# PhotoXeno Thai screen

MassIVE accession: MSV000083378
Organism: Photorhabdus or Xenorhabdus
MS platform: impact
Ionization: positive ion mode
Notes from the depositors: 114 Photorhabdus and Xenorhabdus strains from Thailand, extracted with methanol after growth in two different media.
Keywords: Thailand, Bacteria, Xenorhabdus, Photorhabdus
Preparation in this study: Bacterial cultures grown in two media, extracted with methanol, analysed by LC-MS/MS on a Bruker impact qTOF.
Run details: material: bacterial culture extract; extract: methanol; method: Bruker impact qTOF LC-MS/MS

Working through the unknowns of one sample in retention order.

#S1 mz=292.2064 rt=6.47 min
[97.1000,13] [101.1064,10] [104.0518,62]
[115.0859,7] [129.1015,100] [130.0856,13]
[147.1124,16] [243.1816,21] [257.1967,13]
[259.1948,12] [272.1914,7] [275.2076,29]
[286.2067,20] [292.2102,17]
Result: Low-mass fragments fit 115.0859 C5H11N2O+, 101.1064 C5H13N2+, 97.1000 C7H13+.

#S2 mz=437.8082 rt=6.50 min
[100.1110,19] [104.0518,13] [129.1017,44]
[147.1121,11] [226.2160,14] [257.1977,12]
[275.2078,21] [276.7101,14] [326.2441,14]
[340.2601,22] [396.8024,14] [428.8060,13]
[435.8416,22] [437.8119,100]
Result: Low-mass fragments fit 100.1110 C6H14N+.

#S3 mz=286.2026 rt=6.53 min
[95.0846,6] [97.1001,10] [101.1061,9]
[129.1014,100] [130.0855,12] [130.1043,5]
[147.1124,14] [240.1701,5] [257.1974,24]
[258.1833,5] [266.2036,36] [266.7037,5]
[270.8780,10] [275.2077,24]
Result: Low-mass fragments fit 101.1061 C5H13N2+, 97.1001 C7H13+.

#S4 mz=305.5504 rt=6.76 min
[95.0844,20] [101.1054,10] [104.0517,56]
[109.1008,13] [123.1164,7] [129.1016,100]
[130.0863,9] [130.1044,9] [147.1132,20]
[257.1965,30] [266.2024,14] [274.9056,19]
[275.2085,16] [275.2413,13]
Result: Low-mass fragments fit 101.1054 C5H13N2+.

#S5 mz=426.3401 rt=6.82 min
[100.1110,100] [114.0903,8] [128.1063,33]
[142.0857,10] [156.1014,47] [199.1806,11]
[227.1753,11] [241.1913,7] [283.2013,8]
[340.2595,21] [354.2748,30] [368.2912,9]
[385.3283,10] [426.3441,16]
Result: Low-mass fragments fit 100.1110 C6H14N+.

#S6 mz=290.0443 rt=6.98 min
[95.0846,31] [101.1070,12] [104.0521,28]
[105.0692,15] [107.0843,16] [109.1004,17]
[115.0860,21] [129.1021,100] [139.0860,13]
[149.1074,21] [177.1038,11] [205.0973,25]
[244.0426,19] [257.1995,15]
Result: Best ion formula, uncertain: C14H12NO4S+. This scan alone may not settle the call. Some main peaks are unassigned, so the spectrum may be mixed.

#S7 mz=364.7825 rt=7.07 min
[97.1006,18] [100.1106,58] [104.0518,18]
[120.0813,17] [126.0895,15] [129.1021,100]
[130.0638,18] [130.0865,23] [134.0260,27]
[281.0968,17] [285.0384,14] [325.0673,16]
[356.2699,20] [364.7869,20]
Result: Low-mass fragments fit 100.1106 C6H14N+, 97.1006 C7H13+.

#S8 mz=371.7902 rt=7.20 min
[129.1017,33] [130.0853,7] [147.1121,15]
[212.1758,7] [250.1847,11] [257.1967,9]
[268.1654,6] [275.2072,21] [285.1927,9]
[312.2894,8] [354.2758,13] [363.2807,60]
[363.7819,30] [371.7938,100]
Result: Unassigned.

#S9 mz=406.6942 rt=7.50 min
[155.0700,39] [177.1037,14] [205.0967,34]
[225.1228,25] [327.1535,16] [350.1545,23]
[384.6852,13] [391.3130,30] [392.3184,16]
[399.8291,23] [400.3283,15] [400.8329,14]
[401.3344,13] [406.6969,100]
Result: No annotation.

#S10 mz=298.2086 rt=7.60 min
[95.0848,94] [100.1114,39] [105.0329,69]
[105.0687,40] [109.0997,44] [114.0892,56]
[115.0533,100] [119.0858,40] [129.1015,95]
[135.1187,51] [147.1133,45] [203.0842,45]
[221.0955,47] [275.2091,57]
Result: Low-mass fragments fit 100.1114 C6H14N+.

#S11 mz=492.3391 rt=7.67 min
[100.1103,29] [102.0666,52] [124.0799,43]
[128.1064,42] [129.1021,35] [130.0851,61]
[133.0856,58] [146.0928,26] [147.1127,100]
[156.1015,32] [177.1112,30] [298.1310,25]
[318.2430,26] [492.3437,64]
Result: Low-mass fragments fit 100.1103 C6H14N+. Formula candidates: C27H46N3O5+ 0.16.

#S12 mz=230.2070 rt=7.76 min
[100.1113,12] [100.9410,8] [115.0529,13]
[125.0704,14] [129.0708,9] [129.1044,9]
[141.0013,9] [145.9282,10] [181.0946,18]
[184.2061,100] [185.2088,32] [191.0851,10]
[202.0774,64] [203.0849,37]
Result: Unassigned.

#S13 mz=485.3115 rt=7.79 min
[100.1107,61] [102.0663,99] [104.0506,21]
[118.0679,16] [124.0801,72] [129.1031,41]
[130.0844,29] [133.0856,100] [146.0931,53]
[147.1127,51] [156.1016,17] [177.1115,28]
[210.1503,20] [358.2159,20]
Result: Low-mass fragments fit 129.1031 C6H13N2O+, 100.1107 C6H14N+.

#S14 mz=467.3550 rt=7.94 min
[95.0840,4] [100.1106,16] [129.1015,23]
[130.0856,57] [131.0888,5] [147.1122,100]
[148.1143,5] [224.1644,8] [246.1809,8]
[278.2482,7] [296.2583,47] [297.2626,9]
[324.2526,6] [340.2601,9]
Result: Low-mass fragments fit 100.1106 C6H14N+. Formula candidates: C25H47N4O4+ 0.09.

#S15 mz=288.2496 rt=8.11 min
[95.0851,27] [C7H11+] [97.0631,10] [C6H9O+] [97.1005,8] [C7H13+]
[100.1108,20] [C6H14N+] [105.0696,8] [C8H9+] [107.0847,9] [C8H11+]
[109.0991,10] [C8H13+] [114.0908,10] [C6H12NO+] [135.1146,11] [C10H15+]
[157.1384,13] [228.2316,100] [C14H30NO+] [229.2351,13]
[245.1930,15] [273.1874,22]
Result: Best ion formula, uncertain: C16H34NO3+. This scan alone may not settle the call.
